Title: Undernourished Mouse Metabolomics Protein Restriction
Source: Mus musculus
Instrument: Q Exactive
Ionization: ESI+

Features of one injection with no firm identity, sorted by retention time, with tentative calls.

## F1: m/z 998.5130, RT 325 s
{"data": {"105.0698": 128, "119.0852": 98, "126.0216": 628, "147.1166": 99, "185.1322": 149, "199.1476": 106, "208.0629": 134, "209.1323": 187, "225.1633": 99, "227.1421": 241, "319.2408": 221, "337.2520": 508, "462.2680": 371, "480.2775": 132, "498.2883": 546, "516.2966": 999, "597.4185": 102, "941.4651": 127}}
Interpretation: By mass alone: 147.1166 C11H15+, 119.0852 C9H11+, 105.0698 C8H9+.

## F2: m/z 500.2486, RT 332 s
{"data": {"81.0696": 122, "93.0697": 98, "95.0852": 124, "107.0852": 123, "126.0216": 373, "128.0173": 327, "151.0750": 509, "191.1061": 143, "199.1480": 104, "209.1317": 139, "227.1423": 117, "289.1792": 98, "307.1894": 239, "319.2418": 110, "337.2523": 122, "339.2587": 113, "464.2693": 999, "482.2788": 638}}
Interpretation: Composition C24H38NO10+; not identified further. A better scan would help confirm this. Much of the strong signal is not assigned to this ion.

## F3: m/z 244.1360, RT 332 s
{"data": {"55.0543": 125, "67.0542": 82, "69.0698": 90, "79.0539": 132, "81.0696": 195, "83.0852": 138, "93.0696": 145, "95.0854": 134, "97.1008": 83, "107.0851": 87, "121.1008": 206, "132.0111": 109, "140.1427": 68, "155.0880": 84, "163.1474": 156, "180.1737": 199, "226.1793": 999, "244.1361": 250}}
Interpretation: Likely formula C12H21NO2S ([M+H]+, ion C12H22NO2S+). (p = 0.80).
Peak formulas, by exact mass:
- m/z 55.0543 C4H7+
- m/z 67.0542 C5H7+
- m/z 69.0698 C5H9+
- m/z 79.0539 C6H7+
- m/z 81.0696 C6H9+
- m/z 83.0852 C6H11+
- m/z 93.0696 C7H9+
- m/z 95.0854 C7H11+
- m/z 97.1008 C7H13+
- m/z 107.0851 C8H11+
- m/z 121.1008 C9H13+
- m/z 132.0111 C4H6NO2S+
- m/z 140.1427 C9H18N+
- m/z 155.0880 C9H15S+
- m/z 163.1474 C12H19+
- m/z 180.1737 C12H22N+
- m/z 244.1361 C12H22NO2S+ precursor
Candidates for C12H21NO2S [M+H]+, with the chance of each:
- CCCCCC=CCC1NC(C(=O)O)CS1 (in silico) 0.18
- something else 0.82

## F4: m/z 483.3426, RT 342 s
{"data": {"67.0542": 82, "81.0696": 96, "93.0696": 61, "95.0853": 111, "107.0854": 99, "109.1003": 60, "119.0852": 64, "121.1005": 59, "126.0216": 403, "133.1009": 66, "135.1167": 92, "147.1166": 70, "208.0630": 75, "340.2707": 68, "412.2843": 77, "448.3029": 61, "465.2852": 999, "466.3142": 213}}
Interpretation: Tentative composition C26H47N2O6+. This ion alone may not settle the call.

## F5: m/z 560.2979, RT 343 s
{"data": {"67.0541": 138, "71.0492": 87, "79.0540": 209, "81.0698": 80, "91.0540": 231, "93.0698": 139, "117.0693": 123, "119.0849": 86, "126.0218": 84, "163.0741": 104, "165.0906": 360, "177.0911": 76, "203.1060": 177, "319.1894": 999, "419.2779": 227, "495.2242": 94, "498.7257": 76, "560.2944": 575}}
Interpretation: Losses from the precursor: C2H8NO4P to 419.2779. By mass alone: 119.0849 C9H11+, 117.0693 C9H9+, 93.0698 C7H9+, 91.0540 C7H7+, 81.0698 C6H9+, 79.0540 C6H7+, 71.0492 C4H7O+, 67.0541 C5H7+.

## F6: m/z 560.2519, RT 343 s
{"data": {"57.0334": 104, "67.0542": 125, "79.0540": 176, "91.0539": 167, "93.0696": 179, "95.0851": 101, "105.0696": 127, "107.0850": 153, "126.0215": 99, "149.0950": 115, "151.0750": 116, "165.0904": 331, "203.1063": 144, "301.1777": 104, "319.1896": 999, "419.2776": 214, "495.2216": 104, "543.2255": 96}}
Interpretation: By mass alone: 151.0750 C9H11O2+, 107.0850 C8H11+, 105.0696 C8H9+, 95.0851 C7H11+, 93.0696 C7H9+, 91.0539 C7H7+, 79.0540 C6H7+, 67.0542 C5H7+, 57.0334 C3H5O+. Candidate ion formulas, none certain: C26H42NO10S+ (score 0.49, explains 92%).

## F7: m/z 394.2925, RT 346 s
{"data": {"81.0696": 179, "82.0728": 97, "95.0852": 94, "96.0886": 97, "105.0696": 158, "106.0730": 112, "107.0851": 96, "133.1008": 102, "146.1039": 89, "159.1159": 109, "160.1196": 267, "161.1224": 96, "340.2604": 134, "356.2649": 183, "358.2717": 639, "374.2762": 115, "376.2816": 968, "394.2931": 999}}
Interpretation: Losses from the precursor: H2O to 376.2816, 2 H2O to 358.2717, 3 H2O to 340.2604. By mass alone: 159.1159 C12H15+, 133.1008 C10H13+, 107.0851 C8H11+, 105.0696 C8H9+, 95.0852 C7H11+, 81.0696 C6H9+. Candidate ion formulas, none certain: C21H41NNaO4+ (score 0.09, explains 61%).

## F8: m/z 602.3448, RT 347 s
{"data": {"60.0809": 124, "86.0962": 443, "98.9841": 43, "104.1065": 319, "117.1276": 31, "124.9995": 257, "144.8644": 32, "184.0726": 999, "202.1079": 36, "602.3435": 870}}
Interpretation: Likely the lipid PC 22:4;O (C30H52NO9P, [M+H]+). (p = 0.76).
Peak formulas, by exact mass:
- m/z 60.0809 C3H10N+
- m/z 86.0962 C5H12N+
- m/z 98.9841 H4O4P+
- m/z 104.1065 C5H14NO+
- m/z 124.9995 C2H6O4P+
- m/z 184.0726 C5H15NO4P+
- m/z 602.3435 C30H53NO9P+ precursor

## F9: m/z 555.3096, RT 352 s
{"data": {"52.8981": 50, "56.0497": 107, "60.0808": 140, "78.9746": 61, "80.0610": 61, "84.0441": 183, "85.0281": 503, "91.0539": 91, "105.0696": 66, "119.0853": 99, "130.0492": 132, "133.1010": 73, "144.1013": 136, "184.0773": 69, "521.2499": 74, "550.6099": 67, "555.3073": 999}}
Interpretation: By mass alone: 144.1013 C7H14NO2+, 133.1010 C10H13+, 130.0492 C5H8NO3+, 119.0853 C9H11+, 105.0696 C8H9+, 91.0539 C7H7+, 85.0281 C4H5O2+, 84.0441 C4H6NO+, 60.0808 C3H10N+, 56.0497 C3H6N+. Candidate ion formulas, none certain: C28H47N2O7S+ (score 0.16, explains 71%).

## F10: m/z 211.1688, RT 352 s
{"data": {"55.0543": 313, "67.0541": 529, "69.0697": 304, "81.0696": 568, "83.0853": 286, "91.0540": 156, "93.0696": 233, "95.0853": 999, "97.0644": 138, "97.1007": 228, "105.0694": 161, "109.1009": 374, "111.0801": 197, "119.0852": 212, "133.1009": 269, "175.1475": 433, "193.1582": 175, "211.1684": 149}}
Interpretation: Likely the lipid FA 13:1;O (C13H24O3, [M+H-H2O]+). (p = 0.74).
Peak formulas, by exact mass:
- m/z 55.0543 C4H7+
- m/z 67.0541 C5H7+
- m/z 69.0697 C5H9+
- m/z 81.0696 C6H9+
- m/z 83.0853 C6H11+
- m/z 91.0540 C7H7+
- m/z 93.0696 C7H9+
- m/z 95.0853 C7H11+
- m/z 97.0644 C6H9O+
- m/z 97.1007 C7H13+
- m/z 105.0694 C8H9+
- m/z 109.1009 C8H13+
- m/z 111.0801 C7H11O+
- m/z 133.1009 C10H13+
- m/z 175.1475 C13H19+
- m/z 193.1582 C13H21O+
- m/z 211.1684 C13H23O2+ precursor

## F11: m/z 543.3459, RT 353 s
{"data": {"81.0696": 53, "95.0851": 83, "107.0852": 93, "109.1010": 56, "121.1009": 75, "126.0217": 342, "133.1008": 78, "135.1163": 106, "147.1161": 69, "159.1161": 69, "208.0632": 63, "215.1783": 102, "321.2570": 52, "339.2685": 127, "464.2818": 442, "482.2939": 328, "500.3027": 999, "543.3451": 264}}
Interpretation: Likely formula C28H50N2O6S ([M+H]+, ion C28H51N2O6S+). (p = 0.84).
Peak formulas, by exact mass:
- m/z 81.0696 C6H9+
- m/z 95.0851 C7H11+
- m/z 107.0852 C8H11+
- m/z 109.1010 C8H13+
- m/z 121.1009 C9H13+
- m/z 126.0217 C2H8NO3S+
- m/z 133.1008 C10H13+
- m/z 135.1163 C10H15+
- m/z 147.1161 C11H15+
- m/z 159.1161 C12H15+
- m/z 208.0632 C7H14NO4S+
- m/z 215.1783 C16H23+
- m/z 321.2570 C16H37N2O2S+
- m/z 464.2818 C26H42NO4S+
- m/z 500.3027 C26H46NO6S+
- m/z 543.3451 C28H51N2O6S+ precursor
Candidates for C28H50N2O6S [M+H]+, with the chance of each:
- CC(CCC(=O)NCCS(=O)(=O)O)C1CCC2C3CCC4CC(NCCO)CCC4(C)C3CC(O)C12C (in silico) 0.14
- CC(CCC(=O)NCCS(=O)(=O)O)C1CCC2C3C(O)CC4CC(NCCO)CCC4(C)C3CCC12C (in silico) 0.05
- CC(CCC(=O)NCCS(=O)(=O)O)C1CCC2C3CCC4CC(O)CCC4(C)C3CC(NCCO)C12C (in silico) 0.03
- something else 0.78

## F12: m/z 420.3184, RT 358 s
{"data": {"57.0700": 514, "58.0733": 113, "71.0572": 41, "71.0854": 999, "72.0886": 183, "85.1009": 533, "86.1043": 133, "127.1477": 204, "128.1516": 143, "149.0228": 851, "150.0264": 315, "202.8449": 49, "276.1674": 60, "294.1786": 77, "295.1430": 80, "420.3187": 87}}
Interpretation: By mass alone: 127.1477 C9H19+, 85.1009 C6H13+, 71.0854 C5H11+, 57.0700 C4H9+.

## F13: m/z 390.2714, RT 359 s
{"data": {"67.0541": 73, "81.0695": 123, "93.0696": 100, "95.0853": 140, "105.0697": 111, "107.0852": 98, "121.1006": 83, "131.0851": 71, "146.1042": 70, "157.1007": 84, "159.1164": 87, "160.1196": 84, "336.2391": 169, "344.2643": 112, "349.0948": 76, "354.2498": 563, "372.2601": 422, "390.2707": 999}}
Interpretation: Composition C24H37O4+; not identified further. What was isolated is the M+1 isotope of that ion.

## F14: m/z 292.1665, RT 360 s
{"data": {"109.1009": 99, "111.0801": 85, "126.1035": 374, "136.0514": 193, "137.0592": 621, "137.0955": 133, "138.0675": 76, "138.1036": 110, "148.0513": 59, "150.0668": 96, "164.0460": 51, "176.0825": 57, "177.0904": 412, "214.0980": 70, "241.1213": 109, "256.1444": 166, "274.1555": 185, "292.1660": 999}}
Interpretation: Losses from the precursor: H2O to 274.1555, 2 H2O to 256.1444. By mass alone: 137.0955 C9H13O+, 111.0801 C7H11O+, 109.1009 C8H13+. Candidate ion formulas, none certain: C13H27NO4P+ (score 0.11, explains 100%).

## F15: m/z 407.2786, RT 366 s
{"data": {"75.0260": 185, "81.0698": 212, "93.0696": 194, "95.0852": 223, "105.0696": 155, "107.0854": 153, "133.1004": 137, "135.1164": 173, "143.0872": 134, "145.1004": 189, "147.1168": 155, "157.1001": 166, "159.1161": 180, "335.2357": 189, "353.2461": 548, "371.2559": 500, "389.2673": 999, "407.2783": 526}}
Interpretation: Likely formula C24H38O5 ([M+H]+, ion C24H39O5+). (p = 0.84).
Peak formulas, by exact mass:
- m/z 81.0698 C6H9+
- m/z 93.0696 C7H9+
- m/z 95.0852 C7H11+
- m/z 105.0696 C8H9+
- m/z 107.0854 C8H11+
- m/z 133.1004 C10H13+
- m/z 135.1164 C10H15+
- m/z 145.1004 C11H13+
- m/z 147.1168 C11H15+
- m/z 157.1001 C12H13+
- m/z 159.1161 C12H15+
- m/z 335.2357 C24H31O+
- m/z 353.2461 C24H33O2+
- m/z 371.2559 C24H35O3+
- m/z 389.2673 C24H37O4+
- m/z 407.2783 C24H39O5+ precursor
Candidates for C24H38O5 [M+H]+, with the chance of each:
- CC(CCC(=O)O)C1CCC2C3C(=O)C(O)C4CC(O)CCC4(C)C3CCC12C 0.05
- 3alpha,12beta-Dihydroxy-11-oxo-5beta-cholan-24-oic Acid, CC(CCC(=O)O)C1CCC2C3CCC4CC(O)CCC4(C)C3C(=O)C(O)C12C 0.04
- CC(CCC(=O)O)C1CCC2C3C(=O)CC4CC(O)CCC4(C)C3C(O)CC12C 0.03
- CC12CCC(O)CC1C(=O)CC1C2CCC2(C)C(C(CO)CCC(=O)O)CCC12 (in silico) 0.03
- something else 0.85
